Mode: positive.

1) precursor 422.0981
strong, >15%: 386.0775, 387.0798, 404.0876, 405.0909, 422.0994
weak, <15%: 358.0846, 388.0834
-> Best ion formula, uncertain: C21H16N3O7+. Elutes at 3.5 min.
Fragment ions: 422.0994 = C21H16N3O7+ precursor; 404.0876 = C21H14N3O6+; 386.0775 = C21H12N3O5+

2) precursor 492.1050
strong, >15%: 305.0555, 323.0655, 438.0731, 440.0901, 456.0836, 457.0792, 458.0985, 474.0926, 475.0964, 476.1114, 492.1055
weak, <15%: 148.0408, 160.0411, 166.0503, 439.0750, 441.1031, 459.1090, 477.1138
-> Mass differences fit H2O to 474.0926, 2 H2O to 456.0836, 3 H2O to 438.0731. Tentative formulas, best first: C18H20F2N3O11+, score 0.19. Elutes at 3.6 min.

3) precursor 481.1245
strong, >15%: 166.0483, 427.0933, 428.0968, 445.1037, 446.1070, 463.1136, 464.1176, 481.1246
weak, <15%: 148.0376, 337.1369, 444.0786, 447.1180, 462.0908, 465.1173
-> Mass differences fit H2O to 463.1136. Tentative formulas, best first: C22H21ClF3N4O3+, score 0.23; C21H21F3N4O4P+, score 0.12. Elutes at 3.4 min.

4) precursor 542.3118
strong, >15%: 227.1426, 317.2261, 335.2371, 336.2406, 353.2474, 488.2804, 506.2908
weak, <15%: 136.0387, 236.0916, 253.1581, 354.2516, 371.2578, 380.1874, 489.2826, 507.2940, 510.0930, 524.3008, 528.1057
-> Mass differences fit H2O to 524.3008. Elutes at 5.1 min.

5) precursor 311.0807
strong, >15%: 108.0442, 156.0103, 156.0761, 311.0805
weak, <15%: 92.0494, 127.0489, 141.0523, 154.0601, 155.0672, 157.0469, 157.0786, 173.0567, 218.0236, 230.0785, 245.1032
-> Likely Sulfadimethoxine, COc1cc(NS(=O)(=O)c2ccc(N)cc2)nc(OC)n1 (C12H14N4O4S, [M+H]+). Class: Benzene and substituted derivatives. Elutes at 3.9 min.
Chance of each structure for C12H14N4O4S [M+H]+: Sulfadimethoxine, COc1cc(NS(=O)(=O)c2ccc(N)cc2)nc(OC)n1 0.79; sulphamoprine, COc1cc(OC)nc(NS(=O)(=O)c2ccc(N)cc2)n1 0.09; Sulfadoxine, COc1ncnc(NS(=O)(=O)c2ccc(N)cc2)c1OC 0.05; something else 0.07
Fragment ions: 311.0805 = C12H15N4O4S+ precursor; 245.1032 = C12H13N4O2+; 156.0761 = C6H10N3O2+ (piece *Nc1cc(OC)nc(OC)n1); 156.0103 = C6H6NO2S+ (piece *S(=O)(=O)c1ccc(N)cc1); 154.0601 = C6H8N3O2+ (piece *Nc1cc(OC)nc(OC)n1); 127.0489 = C5H7N2O2+; 108.0442 = C6H6NO+; 92.0494 = C6H6N+ (piece *c1ccc(N)cc1)

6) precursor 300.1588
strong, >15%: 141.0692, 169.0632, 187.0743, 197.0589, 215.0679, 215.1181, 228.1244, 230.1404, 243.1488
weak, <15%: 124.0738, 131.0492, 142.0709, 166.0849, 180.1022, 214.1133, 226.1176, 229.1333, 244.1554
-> Ion formula C18H22NO3+; adduct and structure open. This scan alone may not settle the call. Much of the strong signal is not assigned to this ion. Elutes at 4.8 min.

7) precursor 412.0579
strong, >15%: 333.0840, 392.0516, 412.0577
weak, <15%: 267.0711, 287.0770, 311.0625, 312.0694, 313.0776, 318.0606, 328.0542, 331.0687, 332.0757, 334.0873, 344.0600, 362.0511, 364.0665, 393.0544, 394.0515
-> Ion formula C17H13F3N3O4S+; adduct and structure open. Elutes at 5.1 min.

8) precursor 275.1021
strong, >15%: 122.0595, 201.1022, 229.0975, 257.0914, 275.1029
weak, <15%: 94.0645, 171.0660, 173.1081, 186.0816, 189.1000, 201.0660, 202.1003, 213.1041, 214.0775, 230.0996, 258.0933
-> Likely formula C14H14N2O4 ([M+H]+, ion C14H15N2O4+). This scan alone may not settle the call. Elutes at 4.2 min.
Fragment ions: 275.1029 = C14H15N2O4+ precursor; 257.0914 = C14H13N2O3+; 201.1022 = C12H13N2O+; 201.0660 = C11H9N2O2+; 122.0595 = C7H8NO+; 94.0645 = C6H8N+

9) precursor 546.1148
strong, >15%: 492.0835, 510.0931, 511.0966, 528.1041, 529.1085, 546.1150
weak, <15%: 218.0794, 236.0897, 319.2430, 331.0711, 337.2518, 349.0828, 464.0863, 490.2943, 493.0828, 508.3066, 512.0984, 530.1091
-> Likely formula C27H19N3O10 ([M+H]+, ion C27H20N3O10+). Elutes at 5.0 min.
Chance of each structure for C27H19N3O10 [M+H]+: O=C(O)c1cc(N=C2C=C(Nc3ccc(O)c(C(=O)O)c3)C(=Nc3ccc(O)c(C(=O)O)c3)C=C2O)ccc1O 0.16; something else 0.84
Fragment ions: 546.1150 = C27H20N3O10+ precursor; 528.1041 = C27H18N3O9+; 510.0931 = C27H16N3O8+; 464.0863 = C26H14N3O6+; 331.0711 = C19H11N2O4+; 218.0794 = C12H12NO3+

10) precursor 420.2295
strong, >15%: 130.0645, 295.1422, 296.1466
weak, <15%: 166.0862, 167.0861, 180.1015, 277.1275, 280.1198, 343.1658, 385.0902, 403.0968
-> Best ion formula, uncertain: C25H30N3O3+. Elutes at 5.1 min.
Fragment ions: 295.1422 = C18H19N2O2+; 180.1015 = C10H14NO2+; 166.0862 = C9H12NO2+; 130.0645 = C9H8N+

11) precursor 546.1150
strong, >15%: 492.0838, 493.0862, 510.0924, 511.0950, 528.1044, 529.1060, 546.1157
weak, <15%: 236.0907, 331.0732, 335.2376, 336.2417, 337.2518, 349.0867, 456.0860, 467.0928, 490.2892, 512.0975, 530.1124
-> Ion formula C27H20N3O10+; adduct and structure open. This scan alone may not settle the call. Elutes at 5.2 min.

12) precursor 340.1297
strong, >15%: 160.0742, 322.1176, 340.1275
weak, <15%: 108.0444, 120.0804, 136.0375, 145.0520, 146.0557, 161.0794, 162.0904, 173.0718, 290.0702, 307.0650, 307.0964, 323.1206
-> Mass differences fit H2O to 322.1176. By mass alone: 108.0444 C6H6NO+. Elutes at 3.4 min.

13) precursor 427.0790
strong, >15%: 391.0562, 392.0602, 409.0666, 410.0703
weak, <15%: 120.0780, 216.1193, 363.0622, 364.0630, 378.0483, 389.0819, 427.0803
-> Mass differences fit H2O to 409.0666, 2 H2O to 391.0562. Elutes at 3.4 min.

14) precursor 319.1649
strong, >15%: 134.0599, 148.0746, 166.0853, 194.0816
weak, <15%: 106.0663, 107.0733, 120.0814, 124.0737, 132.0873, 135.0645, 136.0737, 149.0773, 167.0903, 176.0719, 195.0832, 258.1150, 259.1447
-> Likely formula C17H22N2O4 ([M+H]+, ion C17H23N2O4+). This scan alone may not settle the call. Elutes at 3.8 min.
Fragment ions: 166.0853 = C9H12NO2+; 148.0746 = C9H10NO+; 134.0599 = C8H8NO+

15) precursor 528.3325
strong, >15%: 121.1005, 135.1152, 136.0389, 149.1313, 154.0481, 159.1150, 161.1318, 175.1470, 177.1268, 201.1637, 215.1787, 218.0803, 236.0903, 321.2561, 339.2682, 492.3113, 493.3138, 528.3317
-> Tentatively CC(CCC(=O)Nc1ccc(O)c(C(=O)O)c1)C1CCC2C3C(O)CC4CC(O)CCC4(C)C3CCC12C or a related isomer (C31H45NO6, [M+H]+). Class: Steroids and steroid derivatives. Elutes at 5.4 min.
Chance of each structure for C31H45NO6 [M+H]+: CC(CCC(=O)Nc1ccc(O)c(C(=O)O)c1)C1CCC2C3C(O)CC4CC(O)CCC4(C)C3CCC12C 0.38; something else 0.62
Fragment ions: 528.3317 = C31H46NO6+ precursor; 492.3113 = C31H42NO4+; 339.2682 = C24H35O+; 321.2561 = C24H33+; 236.0903 = C12H14NO4+; 218.0803 = C12H12NO3+; 215.1787 = C16H23+; 201.1637 = C15H21+; 177.1268 = C12H17O+; 175.1470 = C13H19+; 161.1318 = C12H17+; 149.1313 = C11H17+; 136.0389 = C7H6NO2+; 121.1005 = C9H13+

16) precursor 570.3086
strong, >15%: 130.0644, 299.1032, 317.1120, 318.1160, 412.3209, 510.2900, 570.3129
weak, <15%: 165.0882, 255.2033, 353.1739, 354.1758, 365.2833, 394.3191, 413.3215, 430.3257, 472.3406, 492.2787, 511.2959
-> Best ion formula, uncertain: C29H48NO8S+. Elutes at 4.2 min.
Fragment ions: 570.3129 = C29H48NO8S+ precursor; 472.3406 = C29H46NO4+; 365.2833 = C26H37O+; 130.0644 = C9H8N+

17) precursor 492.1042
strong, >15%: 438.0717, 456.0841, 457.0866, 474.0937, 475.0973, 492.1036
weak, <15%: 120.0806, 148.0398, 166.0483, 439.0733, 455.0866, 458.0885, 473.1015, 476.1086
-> Mass differences fit 3 H2O to 438.0717. Tentative formulas, best first: C18H20F2N3O11+, score 0.21. Elutes at 3.6 min.

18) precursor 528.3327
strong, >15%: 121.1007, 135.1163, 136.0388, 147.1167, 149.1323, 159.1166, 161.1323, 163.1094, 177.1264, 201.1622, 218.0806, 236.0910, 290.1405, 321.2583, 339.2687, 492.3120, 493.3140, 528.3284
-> Ion formula C31H46NO6+; adduct and structure open. Class: Steroids and steroid derivatives. Elutes at 5.5 min.
Fragment ions: 528.3284 = C31H46NO6+ precursor; 236.0910 = C12H14NO4+; 218.0806 = C12H12NO3+; 201.1622 = C15H21+; 177.1264 = C12H17O+; 161.1323 = C12H17+; 159.1166 = C12H15+; 149.1323 = C11H17+; 147.1167 = C11H15+; 136.0388 = C7H6NO2+; 135.1163 = C10H15+; 121.1007 = C9H13+

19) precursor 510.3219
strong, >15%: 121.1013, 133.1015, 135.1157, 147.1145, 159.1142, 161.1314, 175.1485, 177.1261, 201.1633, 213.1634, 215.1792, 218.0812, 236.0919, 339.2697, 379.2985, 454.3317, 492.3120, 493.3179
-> Best ion formula, uncertain: C31H44NO5+. Elutes at 5.6 min.
Fragment ions: 454.3317 = C29H44NO3+; 379.2985 = C27H39O+; 236.0919 = C12H14NO4+; 218.0812 = C12H12NO3+; 215.1792 = C16H23+; 213.1634 = C16H21+; 201.1633 = C15H21+; 177.1261 = C12H17O+; 161.1314 = C12H17+; 135.1157 = C10H15+; 133.1015 = C10H13+; 121.1013 = C9H13+

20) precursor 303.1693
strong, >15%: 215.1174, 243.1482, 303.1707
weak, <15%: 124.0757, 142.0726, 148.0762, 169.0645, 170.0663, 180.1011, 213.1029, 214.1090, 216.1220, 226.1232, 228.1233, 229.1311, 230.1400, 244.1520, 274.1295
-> Tentatively CCC1=C(C)C(=O)NC1=Cc1[nH]c(C)c(CCC(=O)O)c1C or a related isomer (C17H22N2O3, [M+H]+). Class: Tetrapyrroles and derivatives. Elutes at 4.7 min.
Chance of each structure for C17H22N2O3 [M+H]+: CCC1=C(C)C(=O)NC1=Cc1[nH]c(C)c(CCC(=O)O)c1C 0.20; CCC1=C(CC)C(=Cc2[nH]cc(CCC(=O)O)c2C)NC1=O 0.04; CCC1=C(C)C(=O)NC1=Cc1cc(C)c(CCCC(=O)O)[nH]1 0.03; something else 0.73
Fragment ions: 303.1707 = C17H23N2O3+ precursor; 243.1482 = C15H19N2O+; 230.1400 = C14H18N2O+•; 215.1174 = C13H15N2O+; 180.1011 = C10H14NO2+; 169.0645 = C12H9O+; 124.0757 = C7H10NO+

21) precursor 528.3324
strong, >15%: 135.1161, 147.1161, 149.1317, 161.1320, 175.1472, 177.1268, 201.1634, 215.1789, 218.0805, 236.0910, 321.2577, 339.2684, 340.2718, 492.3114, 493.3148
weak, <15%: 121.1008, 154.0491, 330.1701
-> Ion formula C31H46NO6+; adduct and structure open. Class: Steroids and steroid derivatives. Elutes at 5.5 min.
Fragment ions: 339.2684 = C24H35O+; 330.1701 = C19H24NO4+; 321.2577 = C24H33+; 236.0910 = C12H14NO4+; 218.0805 = C12H12NO3+; 215.1789 = C16H23+; 201.1634 = C15H21+; 177.1268 = C12H17O+; 175.1472 = C13H19+; 161.1320 = C12H17+; 154.0491 = C7H8NO3+; 149.1317 = C11H17+; 147.1161 = C11H15+; 135.1161 = C10H15+; 121.1008 = C9H13+

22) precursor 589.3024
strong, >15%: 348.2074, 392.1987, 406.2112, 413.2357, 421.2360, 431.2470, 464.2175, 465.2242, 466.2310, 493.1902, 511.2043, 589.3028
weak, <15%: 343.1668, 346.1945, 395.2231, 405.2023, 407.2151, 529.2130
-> Likely formula C33H40N4O6 ([M+H]+, ion C33H41N4O6+). Class: Tetrapyrroles and derivatives. Elutes at 4.6 min.
Chance of each structure for C33H40N4O6 [M+H]+: CC=C1C(=CC2=NC(=Cc3[nH]c(CC4NC(=O)C(CC)=C4C)c(C)c3CCC(=O)O)C(CCC(=O)O)=C2C)NC(=O)C1C (in silico) 0.13; something else 0.87
Fragment ions: 589.3028 = C33H41N4O6+ precursor; 466.2310 = C26H32N3O5+; 465.2242 = C28H33O6+; 431.2470 = C31H31N2+; 406.2112 = C24H28N3O3+; 392.1987 = C28H26NO+; 346.1945 = C15H28N3O6+

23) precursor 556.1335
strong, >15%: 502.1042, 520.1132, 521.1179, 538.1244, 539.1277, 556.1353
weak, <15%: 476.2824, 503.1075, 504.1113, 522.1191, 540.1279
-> Tentative formulas, best first: C26H28ClNNaO9+, score 0.10. Elutes at 4.3 min.

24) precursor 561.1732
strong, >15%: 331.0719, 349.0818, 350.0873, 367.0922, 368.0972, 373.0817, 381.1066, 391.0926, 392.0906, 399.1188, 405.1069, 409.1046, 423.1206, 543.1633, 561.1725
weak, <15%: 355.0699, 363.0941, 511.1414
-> Mass differences fit C6H10O5 to 399.1188, C6H12O6 to 381.1066. Elutes at 3.4 min.

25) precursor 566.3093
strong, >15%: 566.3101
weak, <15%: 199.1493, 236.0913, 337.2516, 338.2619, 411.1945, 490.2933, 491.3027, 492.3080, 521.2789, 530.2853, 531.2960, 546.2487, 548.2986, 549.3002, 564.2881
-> Mass differences fit H2O to 548.2986, 2 H2O to 530.2853, C2H2O3 to 492.3080. Elutes at 5.5 min.

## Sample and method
Sample origin: Homo sapiens
MS platform: impact
Clinical group: Crohn's disease
Treatment: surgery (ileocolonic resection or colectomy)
Material: feces
Title: SEED Grants - IBD Fecal
Keywords: GNPS, IBD, Fecal, Metabolomics
Repository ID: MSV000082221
